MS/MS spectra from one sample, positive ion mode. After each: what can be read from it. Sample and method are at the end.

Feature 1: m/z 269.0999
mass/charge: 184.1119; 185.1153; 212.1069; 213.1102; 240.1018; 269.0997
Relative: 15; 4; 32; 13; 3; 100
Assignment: C16H14NO3+; most likely C16H13NO3 as [M+H]+. No structure assigned. What was isolated is the M+1 isotope of that ion. (p = 0.82). Observed at 328 s.

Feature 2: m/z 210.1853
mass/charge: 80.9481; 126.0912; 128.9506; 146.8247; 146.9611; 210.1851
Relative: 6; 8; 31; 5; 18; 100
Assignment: Likely inorganic or metal-containing ion. This scan alone may not settle the call. (p = 0.78). Observed at 271 s.

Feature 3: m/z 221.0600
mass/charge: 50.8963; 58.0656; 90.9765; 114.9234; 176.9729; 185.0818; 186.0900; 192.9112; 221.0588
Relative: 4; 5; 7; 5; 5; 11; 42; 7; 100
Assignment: C10H10ClN4+; most likely C10H9ClN4 as [M+H]+. No structure assigned. (p = 0.82). Observed at 55 s.
Assigned peaks: m/z 221.0588 C10H10ClN4+ precursor; m/z 186.0900 C10H10N4+•; m/z 185.0818 C10H9N4+ loss of HCl

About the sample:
MS platform: Q Exactive
Method: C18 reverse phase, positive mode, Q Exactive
Material: standard mix
Run type: standard
Dataset: CMI - SEED - Cecum Metabolomics
